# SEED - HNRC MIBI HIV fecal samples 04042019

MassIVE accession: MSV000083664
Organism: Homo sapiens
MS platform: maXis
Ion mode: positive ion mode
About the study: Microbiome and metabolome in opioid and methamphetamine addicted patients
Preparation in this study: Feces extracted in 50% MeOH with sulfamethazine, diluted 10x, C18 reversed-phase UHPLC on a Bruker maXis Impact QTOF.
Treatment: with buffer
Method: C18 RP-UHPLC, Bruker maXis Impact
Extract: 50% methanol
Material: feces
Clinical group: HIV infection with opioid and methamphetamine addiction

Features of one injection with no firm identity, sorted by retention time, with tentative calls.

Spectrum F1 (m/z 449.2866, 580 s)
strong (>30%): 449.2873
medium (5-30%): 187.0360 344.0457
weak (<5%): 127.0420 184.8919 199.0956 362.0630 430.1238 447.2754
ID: Tentative composition C24H42NaO6+. Another ion of the same compound would help confirm this.

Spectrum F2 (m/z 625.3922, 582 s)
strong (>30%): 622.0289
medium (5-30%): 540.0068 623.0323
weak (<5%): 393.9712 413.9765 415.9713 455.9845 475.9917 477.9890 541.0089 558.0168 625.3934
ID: Tentative composition C34H57O10+. The call may need more than this one scan. Much of the strong signal is not assigned to this ion.

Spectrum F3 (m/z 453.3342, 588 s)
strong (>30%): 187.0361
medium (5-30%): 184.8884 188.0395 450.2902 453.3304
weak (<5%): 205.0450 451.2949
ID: Tentative composition C28H46NaO3+. Estimated probability 0.58.
Fragment ions: m/z 187.0361 C9H8NaO3+; m/z 453.3304 C28H46NaO3+ precursor
Ranked candidates for C28H46O3 [M+Na]+: 0.11 Cc1c(O)cc2c(c1C=O)OC(C)(CCCC(C)CCCC(C)CCCC(C)C)CC2; 0.10 Cc1cc(O)c(C=O)c2c1OC(C)(CCCC(C)CCCC(C)CCCC(C)C)CC2; 0.06 CC(=O)c1c(O)ccc2c1OC(C)(CCCC(C)CCCC(C)CCCC(C)C)CC2; 0.04 CC(=O)c1cc2c(cc1O)OC(C)(CCCC(C)CCCC(C)CCCC(C)C)CC2; 0.69 none of these

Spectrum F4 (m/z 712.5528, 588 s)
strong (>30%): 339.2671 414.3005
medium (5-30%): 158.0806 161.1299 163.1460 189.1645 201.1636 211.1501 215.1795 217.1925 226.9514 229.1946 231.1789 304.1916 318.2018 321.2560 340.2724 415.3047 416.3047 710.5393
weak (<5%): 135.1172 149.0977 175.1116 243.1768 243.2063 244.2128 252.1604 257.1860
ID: [M+H]+ of C44H73NO6; a weak lead is CCCCCC=CCC=CCCCCCCCC(=O)OC1CCC2(C)C(CCC3C2CC(O)C2(C)C(C(C)CCC(=O)NCC(=O)O)CCC32)C1 or something close to it. Likely class: Steroids and steroid derivatives. Estimated probability 0.57.
Fragment ions: m/z 135.1172 C10H15+; m/z 158.0806 C7H12NO3+; m/z 201.1636 C15H21+; m/z 215.1795 C16H23+; m/z 229.1946 C17H25+; m/z 304.1916 C18H26NO3+; m/z 321.2560 C24H33+; m/z 339.2671 C24H35O+; m/z 414.3005 C26H40NO3+
Ranked candidates for C44H73NO6 [M+H]+: 0.57 CCCCCC=CCC=CCCCCCCCC(=O)OC1CCC2(C)C(CCC3C2CC(O)C2(C)C(C(C)CCC(=O)NCC(=O)O)CCC32)C1; 0.43 none of these

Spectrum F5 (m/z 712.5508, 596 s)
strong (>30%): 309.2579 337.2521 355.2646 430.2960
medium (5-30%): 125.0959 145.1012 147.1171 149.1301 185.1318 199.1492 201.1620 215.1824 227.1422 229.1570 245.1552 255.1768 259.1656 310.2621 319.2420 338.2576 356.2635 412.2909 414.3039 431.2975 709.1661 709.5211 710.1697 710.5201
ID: Composition C44H74NO6+; not identified further. A better scan would help confirm this.

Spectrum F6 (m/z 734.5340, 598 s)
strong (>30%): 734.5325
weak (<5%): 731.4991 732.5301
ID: Composition C44H73NNaO6+; not identified further. A better scan would help confirm this.

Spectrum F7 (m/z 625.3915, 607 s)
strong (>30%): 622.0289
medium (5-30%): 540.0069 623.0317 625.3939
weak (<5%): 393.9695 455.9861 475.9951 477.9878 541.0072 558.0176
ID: Tentative composition C34H57O10+. The call may need more than this one scan. Much of the strong signal is not assigned to this ion.

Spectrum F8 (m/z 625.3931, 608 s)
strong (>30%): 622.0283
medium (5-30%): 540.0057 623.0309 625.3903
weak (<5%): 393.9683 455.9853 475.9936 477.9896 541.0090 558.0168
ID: Tentative composition C34H57O10+. The call may need more than this one scan. Much of the strong signal is not assigned to this ion.

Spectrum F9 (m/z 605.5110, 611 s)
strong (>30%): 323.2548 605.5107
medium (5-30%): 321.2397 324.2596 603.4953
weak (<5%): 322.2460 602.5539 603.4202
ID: Ion C36H70NaO5+, likely [M+Na]+ of C36H70O5; structure open. Another ion of the same compound would help confirm this. Estimated probability 0.84.
Fragment ions: m/z 321.2397 C18H34NaO3+; m/z 323.2548 C18H36NaO3+; m/z 605.5107 C36H70NaO5+ precursor

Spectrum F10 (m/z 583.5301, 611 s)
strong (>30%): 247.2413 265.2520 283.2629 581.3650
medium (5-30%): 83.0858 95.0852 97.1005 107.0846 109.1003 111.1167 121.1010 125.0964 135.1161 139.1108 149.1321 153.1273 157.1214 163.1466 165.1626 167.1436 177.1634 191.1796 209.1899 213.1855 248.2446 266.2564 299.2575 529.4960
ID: [M+H]+ of C36H70O5; a weak lead is 12-(7-hydroxyoctadecanoyloxy)octadecanoic acid, CCCCCCCCCCCC(O)CCCCCC(=O)OC(CCCCCC)CCCCCCCCCCC(=O)O or something close to it. Likely class: Fatty Acyls. Estimated probability 0.51.
Fragment ions: m/z 83.0858 C6H11+; m/z 95.0852 C7H11+; m/z 97.1005 C7H13+; m/z 107.0846 C8H11+; m/z 109.1003 C8H13+; m/z 111.1167 C8H15+; m/z 121.1010 C9H13+; m/z 125.0964 C8H13O+; m/z 135.1161 C10H15+; m/z 139.1108 C9H15O+; m/z 149.1321 C11H17+; m/z 153.1273 C10H17O+; m/z 157.1214 C9H17O2+; m/z 165.1626 C12H21+; m/z 167.1436 C11H19O+; m/z 177.1634 C13H21+; m/z 191.1796 C14H23+; m/z 209.1899 C14H25O+; m/z 213.1855 C13H25O2+; m/z 247.2413 C18H31+; m/z 265.2520 C18H33O+; m/z 283.2629 C18H35O2+; m/z 299.2575 C18H35O3+; m/z 529.4960 C36H65O2+ (loss of 3 H2O)
Ranked candidates for C36H70O5 [M+H]+: 0.30 12-(12-hydroxyoctadecanoyloxy)octadecanoic acid, CCCCCCC(O)CCCCCCCCCCC(=O)OC(CCCCCC)CCCCCCCCCCC(=O)O; 0.16 12-(7-hydroxyoctadecanoyloxy)octadecanoic acid, CCCCCCCCCCCC(O)CCCCCC(=O)OC(CCCCCC)CCCCCCCCCCC(=O)O; 0.05 2-(12-hydroxyoctadecanoyloxy)octadecanoic acid, CCCCCCCCCCCCCCCCC(OC(=O)CCCCCCCCCCC(O)CCCCCC)C(=O)O; 0.04 2-(18-hydroxyoctadecanoyloxy)octadecanoic acid, CCCCCCCCCCCCCCCCC(OC(=O)CCCCCCCCCCCCCCCCCO)C(=O)O; 0.45 none of these

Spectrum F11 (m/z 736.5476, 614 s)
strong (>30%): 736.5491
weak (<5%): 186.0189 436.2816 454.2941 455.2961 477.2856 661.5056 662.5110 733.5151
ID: Ion C44H75NNaO6+, likely [M+Na]+ of C44H75NO6; structure open. Estimated probability 0.72.
Fragment ions: m/z 436.2816 C26H39NNaO3+; m/z 736.5491 C44H75NNaO6+ precursor
Ranked candidates for C44H75NO6 [M+Na]+: 0.18 CCCCCCCCC=CCCCCCCCC(=O)OC1CCC2(C)C(CCC3C2CC(O)C2(C)C(C(C)CCC(=O)NCC(=O)O)CCC32)C1 (in silico); 0.82 none of these

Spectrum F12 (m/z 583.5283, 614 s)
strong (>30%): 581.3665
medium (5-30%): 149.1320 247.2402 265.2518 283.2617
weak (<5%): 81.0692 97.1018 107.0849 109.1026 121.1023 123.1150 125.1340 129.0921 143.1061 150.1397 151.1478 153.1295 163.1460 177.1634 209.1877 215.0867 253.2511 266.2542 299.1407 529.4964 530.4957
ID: Ion C36H71O5+, likely [M+H]+ of C36H70O5; structure open. Much of the strong signal is not assigned to this ion.

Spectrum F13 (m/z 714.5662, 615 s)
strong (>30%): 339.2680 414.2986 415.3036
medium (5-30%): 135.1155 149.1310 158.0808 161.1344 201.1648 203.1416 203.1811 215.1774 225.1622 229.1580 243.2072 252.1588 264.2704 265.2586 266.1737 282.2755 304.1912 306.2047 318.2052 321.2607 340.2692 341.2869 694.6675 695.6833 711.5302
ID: Ion C44H76NO6+, likely [M+H]+ of C44H75NO6; structure open. Likely class: Steroids and steroid derivatives. A better scan would help confirm this. Estimated probability 0.89.
Fragment ions: m/z 158.0808 C7H12NO3+; m/z 203.1416 C14H19O+; m/z 225.1622 C17H21+; m/z 229.1580 C16H21O+; m/z 252.1588 C14H22NO3+; m/z 266.1737 C15H24NO3+; m/z 304.1912 C18H26NO3+; m/z 306.2047 C18H28NO3+; m/z 318.2052 C19H28NO3+; m/z 339.2680 C24H35O+; m/z 414.2986 C26H40NO3+

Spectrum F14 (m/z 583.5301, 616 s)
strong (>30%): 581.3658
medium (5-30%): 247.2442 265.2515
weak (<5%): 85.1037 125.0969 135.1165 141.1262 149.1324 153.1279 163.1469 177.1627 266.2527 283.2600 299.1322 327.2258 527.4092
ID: Composition C36H71O5+; not identified further. A better scan would help confirm this. Much of the strong signal is not assigned to this ion.

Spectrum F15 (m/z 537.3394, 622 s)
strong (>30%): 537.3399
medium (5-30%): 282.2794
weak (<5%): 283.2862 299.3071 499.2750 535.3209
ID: Tentative composition C28H50NaO8+. Another ion of the same compound would help confirm this.

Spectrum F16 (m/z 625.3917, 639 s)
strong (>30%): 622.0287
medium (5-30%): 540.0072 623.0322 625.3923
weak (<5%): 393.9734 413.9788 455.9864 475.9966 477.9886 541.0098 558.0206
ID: Tentative composition C32H58NaO10+. Another ion of the same compound would help confirm this. Much of the strong signal is not assigned to this ion.

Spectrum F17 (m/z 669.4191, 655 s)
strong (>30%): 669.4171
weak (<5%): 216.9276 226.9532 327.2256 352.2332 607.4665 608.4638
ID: Composition C34H62NaO11+; not identified further. Another ion of the same compound would help confirm this.

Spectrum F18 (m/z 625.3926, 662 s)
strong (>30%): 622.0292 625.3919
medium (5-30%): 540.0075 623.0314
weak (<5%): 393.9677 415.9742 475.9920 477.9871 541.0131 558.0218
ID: Composition C32H58NaO10+; not identified further. Another ion of the same compound would help confirm this. Much of the strong signal is not assigned to this ion.

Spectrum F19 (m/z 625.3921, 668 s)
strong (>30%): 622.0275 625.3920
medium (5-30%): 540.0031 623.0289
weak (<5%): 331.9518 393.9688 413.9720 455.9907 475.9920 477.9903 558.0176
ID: Tentative composition C32H58NaO10+. Another ion of the same compound would help confirm this. Much of the strong signal is not assigned to this ion.
